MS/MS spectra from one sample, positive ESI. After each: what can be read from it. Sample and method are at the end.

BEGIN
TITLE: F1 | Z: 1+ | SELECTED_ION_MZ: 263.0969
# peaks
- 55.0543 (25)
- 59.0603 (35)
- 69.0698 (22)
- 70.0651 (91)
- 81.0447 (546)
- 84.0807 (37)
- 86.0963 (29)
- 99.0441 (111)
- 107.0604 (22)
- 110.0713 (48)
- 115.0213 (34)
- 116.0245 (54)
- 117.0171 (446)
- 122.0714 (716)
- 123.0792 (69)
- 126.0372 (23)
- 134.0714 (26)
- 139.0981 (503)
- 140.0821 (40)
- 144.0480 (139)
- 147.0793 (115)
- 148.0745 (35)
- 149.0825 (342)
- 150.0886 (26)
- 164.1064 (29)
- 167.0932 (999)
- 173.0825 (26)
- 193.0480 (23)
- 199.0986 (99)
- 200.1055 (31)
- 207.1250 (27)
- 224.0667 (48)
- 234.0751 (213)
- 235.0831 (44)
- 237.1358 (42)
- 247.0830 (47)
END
[M+H]+ of C12H14N4OS; best candidate, uncertain: Thiochrome, CC1=C(CCO)SC2=Nc3nc(C)ncc3CN21. This scan alone may not settle the call. Estimated probability 0.58. RT = 90 s.
Chance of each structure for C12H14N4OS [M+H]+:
Thiochrome, CC1=C(CCO)SC2=Nc3nc(C)ncc3CN21, p=58%
other, p=42%
Peaks:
70.0651 C4H8N+
81.0447 C4H5N2+
110.0713 C5H8N3+
122.0714 C6H8N3+
139.0981 C6H11N4+
140.0821 C6H10N3O+
144.0480 C6H10NOS+
147.0793 C8H9N3+•
149.0825 C7H9N4+
167.0932 C7H11N4O+ (loss of C5H4S)
199.0986 C11H11N4+ (loss of CH4OS)

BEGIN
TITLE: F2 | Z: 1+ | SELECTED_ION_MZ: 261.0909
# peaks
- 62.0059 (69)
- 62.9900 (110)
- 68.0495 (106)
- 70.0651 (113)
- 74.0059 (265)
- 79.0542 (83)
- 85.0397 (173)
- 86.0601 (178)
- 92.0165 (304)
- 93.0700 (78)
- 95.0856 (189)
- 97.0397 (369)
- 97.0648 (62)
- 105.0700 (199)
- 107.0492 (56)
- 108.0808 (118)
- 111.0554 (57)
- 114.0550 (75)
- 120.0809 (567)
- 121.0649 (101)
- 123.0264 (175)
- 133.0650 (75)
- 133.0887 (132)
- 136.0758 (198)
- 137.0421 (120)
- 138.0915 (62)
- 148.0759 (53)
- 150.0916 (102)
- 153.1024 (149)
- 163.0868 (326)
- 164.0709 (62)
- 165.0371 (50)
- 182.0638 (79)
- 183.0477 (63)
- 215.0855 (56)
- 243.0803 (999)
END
[M+H]+ of C10H16N2O4S; a weak lead is Biotin sulfoxide, O=C(O)CCCCC1C2NC(=O)NC2C[S+]1[O-] or something close to it. Likely class: Biotin and derivatives. Estimated probability 0.50. RT = 88 s.
Chance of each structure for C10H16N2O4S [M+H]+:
Biotin sulfoxide, O=C(O)CCCCC1C2NC(=O)NC2C[S+]1[O-], p=42%
O=C(O)CCCCC1SC(O)C2NC(=O)NC12, p=4%
O=C(O)CCCCC1SCC2NC(=O)NC21O, p=4%
other, p=50%
Peaks:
62.0059 CH4NS+
62.9900 CH3OS+
68.0495 C4H6N+
70.0651 C4H8N+
74.0059 C2H4NS+
79.0542 C6H7+
85.0397 C3H5N2O+
86.0601 C4H8NO+
92.0165 C2H6NOS+
93.0700 C7H9+
95.0856 C7H11+
97.0397 C4H5N2O+
97.0648 C6H9O+
105.0700 C8H9+
107.0492 C7H7O+
108.0808 C7H10N+
111.0554 C5H7N2O+
114.0550 C5H8NO2+
120.0809 C8H10N+
121.0649 C8H9O+
123.0264 C7H7S+
133.0650 C9H9O+
136.0758 C8H10NO+
137.0421 C8H9S+
138.0915 C8H12NO+
148.0759 C9H10NO+
150.0916 C9H12NO+
153.1024 C8H13N2O+
163.0868 C9H11N2O+ (loss of CH6O3S)
164.0709 C9H10NO2+ (loss of CH7NO2S)
165.0371 C9H9OS+ (loss of CH8N2O3)
182.0638 C9H12NOS+ (loss of CH5NO3)
183.0477 C9H11O2S+ (loss of CH6N2O2)
215.0855 C9H15N2O2S+ (loss of CH2O2)
243.0803 C10H15N2O3S+ (loss of H2O)

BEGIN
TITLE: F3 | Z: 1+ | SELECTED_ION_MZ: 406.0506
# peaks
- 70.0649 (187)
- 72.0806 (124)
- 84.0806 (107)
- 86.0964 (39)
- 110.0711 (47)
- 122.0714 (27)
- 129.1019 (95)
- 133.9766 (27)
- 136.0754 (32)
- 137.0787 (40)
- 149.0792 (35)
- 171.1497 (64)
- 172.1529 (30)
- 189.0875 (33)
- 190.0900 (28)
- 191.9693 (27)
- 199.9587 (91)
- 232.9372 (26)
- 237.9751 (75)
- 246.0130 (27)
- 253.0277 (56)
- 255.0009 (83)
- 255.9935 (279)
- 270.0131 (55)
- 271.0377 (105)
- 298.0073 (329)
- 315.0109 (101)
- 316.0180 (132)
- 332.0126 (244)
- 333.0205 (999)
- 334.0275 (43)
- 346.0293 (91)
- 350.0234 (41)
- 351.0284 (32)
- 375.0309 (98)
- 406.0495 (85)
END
Fragments with one fitting formula: 171.1497 C9H19N2O+, 84.0806 C5H10N+, 72.0806 C4H10N+, 70.0649 C4H8N+. RT = 91 s

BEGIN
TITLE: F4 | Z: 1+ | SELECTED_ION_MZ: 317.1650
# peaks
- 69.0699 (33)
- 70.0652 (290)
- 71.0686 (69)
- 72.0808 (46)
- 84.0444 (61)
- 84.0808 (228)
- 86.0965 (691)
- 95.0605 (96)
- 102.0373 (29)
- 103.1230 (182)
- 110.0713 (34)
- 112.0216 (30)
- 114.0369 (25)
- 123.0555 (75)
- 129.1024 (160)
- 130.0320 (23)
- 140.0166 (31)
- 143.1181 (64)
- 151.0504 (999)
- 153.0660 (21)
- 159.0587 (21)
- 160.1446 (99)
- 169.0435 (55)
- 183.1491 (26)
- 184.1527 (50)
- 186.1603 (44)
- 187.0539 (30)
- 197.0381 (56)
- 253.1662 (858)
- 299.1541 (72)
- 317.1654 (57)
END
Likely formula C13H24N4O3S ([M+H]+, ion C13H25N4O3S+). Estimated probability 0.85. RT = 89 s.
Peaks:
70.0652 C4H8N+
72.0808 C4H10N+
84.0444 C4H6NO+
84.0808 C5H10N+
86.0965 C5H12N+
95.0605 C5H7N2+
103.1230 C5H15N2+
123.0555 C6H7N2O+
129.1024 C6H13N2O+
143.1181 C7H15N2O+
151.0504 C7H7N2O2+
160.1446 C7H18N3O+
169.0435 C7H9N2OS+
186.1603 C9H20N3O+
253.1662 C12H21N4O2+ (loss of CH4OS)
299.1541 C13H23N4O2S+ (loss of H2O)
317.1654 C13H25N4O3S+ (precursor)

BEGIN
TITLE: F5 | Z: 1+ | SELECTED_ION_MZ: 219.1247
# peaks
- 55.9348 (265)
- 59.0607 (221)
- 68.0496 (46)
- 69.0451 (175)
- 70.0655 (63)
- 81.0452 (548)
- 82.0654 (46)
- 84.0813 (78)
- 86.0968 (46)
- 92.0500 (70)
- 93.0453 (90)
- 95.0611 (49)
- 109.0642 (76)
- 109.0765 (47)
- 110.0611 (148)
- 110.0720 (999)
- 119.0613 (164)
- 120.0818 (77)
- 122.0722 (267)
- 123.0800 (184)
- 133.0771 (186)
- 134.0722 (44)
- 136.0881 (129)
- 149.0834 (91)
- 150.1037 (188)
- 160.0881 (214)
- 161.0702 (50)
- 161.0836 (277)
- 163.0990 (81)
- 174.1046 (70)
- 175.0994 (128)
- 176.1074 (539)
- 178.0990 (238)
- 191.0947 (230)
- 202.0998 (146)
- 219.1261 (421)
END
Tentative composition C11H15N4O+. Estimated probability 0.75. RT = 84 s.
Peaks:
59.0607 C2H7N2+
68.0496 C4H6N+
69.0451 C3H5N2+
70.0655 C4H8N+
81.0452 C4H5N2+
82.0654 C5H8N+
84.0813 C5H10N+
86.0968 C5H12N+
92.0500 C6H6N+
93.0453 C5H5N2+
95.0611 C5H7N2+
109.0642 C7H9O+
109.0765 C6H9N2+
110.0611 C6H8NO+
110.0720 C5H8N3+
119.0613 C7H7N2+
120.0818 C8H10N+ (loss of C3H5N3O)
122.0722 C6H8N3+ (loss of C5H7NO)
123.0800 C8H11O+ (loss of C3H4N4)
134.0722 C7H8N3+ (loss of C4H7NO)
136.0881 C9H12O+•
161.0702 C9H9N2O+ (loss of C2H6N2)
161.0836 C10H11NO+•
219.1261 C11H15N4O+ (precursor)

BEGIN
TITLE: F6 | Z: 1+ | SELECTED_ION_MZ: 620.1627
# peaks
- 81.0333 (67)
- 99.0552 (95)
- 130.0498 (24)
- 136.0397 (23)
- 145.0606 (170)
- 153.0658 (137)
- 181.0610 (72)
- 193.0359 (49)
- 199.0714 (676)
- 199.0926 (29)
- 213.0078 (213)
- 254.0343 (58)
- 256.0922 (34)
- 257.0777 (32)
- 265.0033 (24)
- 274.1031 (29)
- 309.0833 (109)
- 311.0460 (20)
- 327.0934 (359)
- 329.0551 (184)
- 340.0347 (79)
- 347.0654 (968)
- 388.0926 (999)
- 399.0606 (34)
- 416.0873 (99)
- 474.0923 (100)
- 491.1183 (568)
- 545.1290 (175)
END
Mass differences fit C2H5NO2 to 545.1290, C5H7NO3 to 491.1183. Fragments with one fitting formula: 153.0658 C7H9N2O2+, 145.0606 C5H9N2O3+, 99.0552 C4H7N2O+, 81.0333 C5H5O+. RT = 89 s

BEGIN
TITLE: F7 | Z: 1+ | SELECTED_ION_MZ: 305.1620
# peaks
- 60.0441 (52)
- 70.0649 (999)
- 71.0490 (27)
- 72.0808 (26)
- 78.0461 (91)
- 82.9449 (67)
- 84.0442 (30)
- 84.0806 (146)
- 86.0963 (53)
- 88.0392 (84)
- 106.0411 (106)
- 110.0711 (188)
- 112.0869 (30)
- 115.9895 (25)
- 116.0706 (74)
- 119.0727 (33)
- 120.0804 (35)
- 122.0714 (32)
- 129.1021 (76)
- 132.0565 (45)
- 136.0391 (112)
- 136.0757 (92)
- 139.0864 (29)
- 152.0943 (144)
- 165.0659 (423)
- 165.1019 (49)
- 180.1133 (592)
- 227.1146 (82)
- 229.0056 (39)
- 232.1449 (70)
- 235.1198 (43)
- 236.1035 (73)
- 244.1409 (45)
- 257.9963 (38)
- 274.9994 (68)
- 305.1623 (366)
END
Tentative composition C15H21N4O3+. Estimated probability 0.82. RT = 90 s.
Peaks:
60.0441 C2H6NO+
70.0649 C4H8N+
84.0806 C5H10N+
86.0963 C5H12N+
88.0392 C3H6NO2+
106.0411 C7H6O+•
110.0711 C5H8N3+
116.0706 C5H10NO2+
129.1021 C6H13N2O+
132.0565 C7H6N3+
136.0391 C7H6NO2+
136.0757 C8H10NO+
152.0943 C8H12N2O+•
165.0659 C8H9N2O2+
165.1019 C9H13N2O+
180.1133 C9H14N3O+
227.1146 C9H15N4O3+ (loss of C6H6)
232.1449 C13H18N3O+ (loss of C2H3NO2)
235.1198 C11H15N4O2+ (loss of C4H6O)
236.1035 C11H14N3O3+ (loss of C4H7N)
305.1623 C15H21N4O3+ (precursor)

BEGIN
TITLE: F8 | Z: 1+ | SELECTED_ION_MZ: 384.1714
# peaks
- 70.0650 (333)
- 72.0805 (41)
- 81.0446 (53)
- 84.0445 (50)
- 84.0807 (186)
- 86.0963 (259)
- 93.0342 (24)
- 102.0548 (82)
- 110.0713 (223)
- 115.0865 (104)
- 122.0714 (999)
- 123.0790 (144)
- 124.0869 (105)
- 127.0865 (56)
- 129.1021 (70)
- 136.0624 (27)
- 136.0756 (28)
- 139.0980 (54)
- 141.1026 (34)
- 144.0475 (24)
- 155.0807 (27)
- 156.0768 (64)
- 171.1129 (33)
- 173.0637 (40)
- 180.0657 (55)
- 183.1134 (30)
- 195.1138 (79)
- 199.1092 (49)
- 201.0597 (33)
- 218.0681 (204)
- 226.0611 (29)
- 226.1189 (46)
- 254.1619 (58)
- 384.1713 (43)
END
Fragments with one fitting formula: 156.0768 C6H10N3O2+, 139.0980 C6H11N4+, 127.0865 C6H11N2O+, 124.0869 C6H10N3+, 122.0714 C6H8N3+, 115.0865 C5H11N2O+, 110.0713 C5H8N3+, 102.0548 C4H8NO2+, 86.0963 C5H12N+, 84.0807 C5H10N+, 84.0445 C4H6NO+, 81.0446 C4H5N2+, 70.0650 C4H8N+. RT = 84 s

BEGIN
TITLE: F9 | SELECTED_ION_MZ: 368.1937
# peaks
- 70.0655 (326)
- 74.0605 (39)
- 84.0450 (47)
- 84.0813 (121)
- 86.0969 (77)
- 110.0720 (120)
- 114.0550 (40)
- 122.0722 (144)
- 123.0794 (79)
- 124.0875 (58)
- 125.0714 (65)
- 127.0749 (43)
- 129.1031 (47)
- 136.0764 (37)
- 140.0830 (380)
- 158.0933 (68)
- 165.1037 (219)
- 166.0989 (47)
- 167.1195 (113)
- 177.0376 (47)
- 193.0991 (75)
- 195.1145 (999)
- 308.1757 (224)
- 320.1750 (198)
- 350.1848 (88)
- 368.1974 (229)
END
Tentative composition C16H26N5O5+. RT = 85 s

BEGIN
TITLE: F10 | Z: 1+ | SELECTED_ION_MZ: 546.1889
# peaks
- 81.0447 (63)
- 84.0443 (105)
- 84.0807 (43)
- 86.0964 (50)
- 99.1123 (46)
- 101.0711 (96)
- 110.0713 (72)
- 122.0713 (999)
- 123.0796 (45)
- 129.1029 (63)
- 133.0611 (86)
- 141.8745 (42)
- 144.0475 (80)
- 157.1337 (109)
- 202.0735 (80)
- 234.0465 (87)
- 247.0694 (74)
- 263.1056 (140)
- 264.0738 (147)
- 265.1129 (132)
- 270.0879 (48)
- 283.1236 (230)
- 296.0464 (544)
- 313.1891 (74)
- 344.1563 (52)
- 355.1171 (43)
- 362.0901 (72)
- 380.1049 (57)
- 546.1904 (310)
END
Fragments with one fitting formula: 157.1337 C8H17N2O+, 129.1029 C6H13N2O+, 122.0713 C6H8N3+, 110.0713 C5H8N3+, 101.0711 C4H9N2O+, 84.0443 C4H6NO+, 81.0447 C4H5N2+. Ranked ion formulas (unconfirmed): C24H33N3NaO8S+ (100% of fragment height). RT = 85 s

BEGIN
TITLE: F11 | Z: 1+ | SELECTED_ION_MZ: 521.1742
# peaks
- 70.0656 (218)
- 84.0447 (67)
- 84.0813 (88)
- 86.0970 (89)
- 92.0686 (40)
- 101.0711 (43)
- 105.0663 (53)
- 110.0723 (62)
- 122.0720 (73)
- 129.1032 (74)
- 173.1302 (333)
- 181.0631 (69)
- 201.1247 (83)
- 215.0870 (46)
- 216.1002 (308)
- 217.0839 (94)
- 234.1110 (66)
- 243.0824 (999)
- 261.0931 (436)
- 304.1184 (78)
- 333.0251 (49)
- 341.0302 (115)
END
Tentative composition C20H33N4O8S2+. This ion alone may not settle the call. Estimated probability 0.89. RT = 93 s.
Peaks:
70.0656 C4H8N+
84.0447 C4H6NO+
84.0813 C5H10N+
86.0970 C5H12N+
101.0711 C4H9N2O+
105.0663 C3H9N2O2+
122.0720 C6H8N3+
129.1032 C6H13N2O+
215.0870 C5H15N2O7+
217.0839 C9H17N2S2+
261.0931 C13H15N3OS+•

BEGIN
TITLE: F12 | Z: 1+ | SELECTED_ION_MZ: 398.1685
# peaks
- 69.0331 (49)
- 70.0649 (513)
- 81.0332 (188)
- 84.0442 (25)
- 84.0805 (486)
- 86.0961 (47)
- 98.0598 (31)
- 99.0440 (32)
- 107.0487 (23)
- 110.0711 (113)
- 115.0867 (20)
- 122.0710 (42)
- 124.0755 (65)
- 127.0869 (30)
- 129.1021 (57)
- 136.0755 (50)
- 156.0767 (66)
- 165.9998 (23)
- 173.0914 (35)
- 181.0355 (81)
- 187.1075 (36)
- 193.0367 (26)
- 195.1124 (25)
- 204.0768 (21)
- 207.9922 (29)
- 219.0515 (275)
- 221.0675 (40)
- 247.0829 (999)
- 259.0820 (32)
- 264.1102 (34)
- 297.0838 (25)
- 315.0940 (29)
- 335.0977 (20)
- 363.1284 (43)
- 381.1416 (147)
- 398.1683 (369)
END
Mass differences fit NH3 to 381.1416. Ranked ion formulas (unconfirmed): C16H24N5O7+ (100% of fragment height). Under C16H24N5O7+: peaks explained: 381.1416 C16H21N4O7+, 363.1284 C16H19N4O6+, 247.0829 C11H11N4O3+, 221.0675 C9H9N4O3+, 219.0515 C9H7N4O3+, 181.0355 C6H5N4O3+, 156.0767 C6H10N3O2+, 136.0755 C8H10NO+, 129.1021 C6H13N2O+, 124.0755 C7H10NO+, 122.0710 C6H8N3+, 110.0711 C5H8N3+, 86.0961 C5H12N+, 84.0805 C5H10N+, 81.0332 C5H5O+, 70.0649 C4H8N+, 69.0331 C4H5O+. RT = 85 s

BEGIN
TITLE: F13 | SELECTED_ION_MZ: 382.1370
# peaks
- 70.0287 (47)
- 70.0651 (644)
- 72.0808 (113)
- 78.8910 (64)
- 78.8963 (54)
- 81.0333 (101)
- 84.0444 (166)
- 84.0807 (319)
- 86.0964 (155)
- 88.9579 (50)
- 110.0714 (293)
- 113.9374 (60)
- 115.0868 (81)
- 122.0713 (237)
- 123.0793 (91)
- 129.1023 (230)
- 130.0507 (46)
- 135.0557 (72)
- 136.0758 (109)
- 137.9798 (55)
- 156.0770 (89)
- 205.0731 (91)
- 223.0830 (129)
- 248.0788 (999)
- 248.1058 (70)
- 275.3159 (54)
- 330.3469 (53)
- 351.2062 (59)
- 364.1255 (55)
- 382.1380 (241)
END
Fragments with one fitting formula: 156.0770 C6H10N3O2+, 136.0758 C8H10NO+, 129.1023 C6H13N2O+, 122.0713 C6H8N3+, 115.0868 C5H11N2O+, 110.0714 C5H8N3+, 86.0964 C5H12N+, 84.0807 C5H10N+, 84.0444 C4H6NO+, 72.0808 C4H10N+, 70.0651 C4H8N+. Ranked ion formulas (unconfirmed): C15H20N5O7+ (91% of fragment height). RT = 94 s

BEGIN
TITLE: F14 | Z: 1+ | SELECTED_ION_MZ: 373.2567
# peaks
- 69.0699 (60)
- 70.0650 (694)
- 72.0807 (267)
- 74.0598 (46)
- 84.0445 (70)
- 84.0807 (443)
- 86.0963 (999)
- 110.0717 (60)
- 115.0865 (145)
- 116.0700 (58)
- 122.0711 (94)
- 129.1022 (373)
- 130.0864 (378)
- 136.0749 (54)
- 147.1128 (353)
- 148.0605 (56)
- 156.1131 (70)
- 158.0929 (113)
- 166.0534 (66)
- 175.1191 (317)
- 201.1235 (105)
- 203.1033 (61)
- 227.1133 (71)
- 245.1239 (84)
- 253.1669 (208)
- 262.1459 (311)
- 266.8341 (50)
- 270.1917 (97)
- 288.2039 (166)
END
Tentative composition C16H33N6O4+. Estimated probability 0.54. RT = 87 s.
Peaks:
69.0699 C5H9+
70.0650 C4H8N+
72.0807 C4H10N+
74.0598 C3H8NO+
84.0445 C4H6NO+
84.0807 C5H10N+
86.0963 C5H12N+
110.0717 C5H8N3+
115.0865 C5H11N2O+
116.0700 C5H10NO2+
122.0711 C6H8N3+
129.1022 C6H13N2O+
130.0864 C6H12NO2+
136.0749 C8H10NO+
147.1128 C6H15N2O2+
148.0605 C5H10NO4+
156.1131 C7H14N3O+
158.0929 C6H12N3O2+
175.1191 C6H15N4O2+
201.1235 C9H17N2O3+
227.1133 C9H15N4O3+
245.1239 C9H17N4O4+
253.1669 C12H21N4O2+
270.1917 C12H24N5O2+
288.2039 C12H26N5O3+ (loss of C4H7NO)

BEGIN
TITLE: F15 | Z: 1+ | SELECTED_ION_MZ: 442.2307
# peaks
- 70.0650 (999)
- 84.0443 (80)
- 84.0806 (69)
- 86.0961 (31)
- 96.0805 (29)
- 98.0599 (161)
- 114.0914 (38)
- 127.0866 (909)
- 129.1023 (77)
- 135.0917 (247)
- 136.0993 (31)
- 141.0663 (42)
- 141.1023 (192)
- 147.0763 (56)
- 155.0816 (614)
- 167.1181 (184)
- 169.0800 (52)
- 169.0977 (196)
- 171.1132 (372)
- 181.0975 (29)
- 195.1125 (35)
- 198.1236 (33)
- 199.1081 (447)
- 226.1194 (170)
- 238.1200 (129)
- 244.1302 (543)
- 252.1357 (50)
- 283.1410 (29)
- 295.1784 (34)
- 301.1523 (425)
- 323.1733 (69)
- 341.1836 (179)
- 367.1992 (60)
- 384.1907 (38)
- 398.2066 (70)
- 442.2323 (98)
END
Likely formula C19H31N5O7 ([M+H]+, ion C19H32N5O7+). Likely class: Polypeptides. This scan alone may not settle the call. Estimated probability 0.91. RT = 84 s.
Peaks:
70.0650 C4H8N+
84.0443 C4H6NO+
84.0806 C5H10N+
98.0599 C5H8NO+
127.0866 C6H11N2O+
129.1023 C6H13N2O+
135.0917 C8H11N2+
141.0663 C6H9N2O2+
141.1023 C7H13N2O+
147.0763 C5H11N2O3+
155.0816 C7H11N2O2+
167.1181 C9H15N2O+
169.0977 C8H13N2O2+
171.1132 C8H15N2O2+
199.1081 C9H15N2O3+
226.1194 C10H16N3O3+
238.1200 C13H18O4+•
244.1302 C10H18N3O4+
301.1523 C14H23NO6+•
442.2323 C19H32N5O7+ (precursor)

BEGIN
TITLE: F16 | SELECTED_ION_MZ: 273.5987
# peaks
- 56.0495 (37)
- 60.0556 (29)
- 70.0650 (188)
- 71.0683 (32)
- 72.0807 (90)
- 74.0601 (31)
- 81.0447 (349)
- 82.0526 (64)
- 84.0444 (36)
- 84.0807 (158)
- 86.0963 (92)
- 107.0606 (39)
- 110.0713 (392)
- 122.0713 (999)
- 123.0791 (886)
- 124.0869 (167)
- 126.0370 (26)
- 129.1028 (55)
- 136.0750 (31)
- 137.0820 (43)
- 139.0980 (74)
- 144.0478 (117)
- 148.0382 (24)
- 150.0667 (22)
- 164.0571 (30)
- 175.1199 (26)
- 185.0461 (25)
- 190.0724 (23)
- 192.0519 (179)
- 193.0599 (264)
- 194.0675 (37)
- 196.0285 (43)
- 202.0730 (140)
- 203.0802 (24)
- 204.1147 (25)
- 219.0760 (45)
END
Fragments with one fitting formula: 72.0807 C4H10N+, 70.0650 C4H8N+. RT = 85 s

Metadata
Sample origin: Escherichia coli
Instrument: Orbitrap ID-X
Method: Orbitrap ID-X LC-MS/MS
Extract: XAD resin
Dataset: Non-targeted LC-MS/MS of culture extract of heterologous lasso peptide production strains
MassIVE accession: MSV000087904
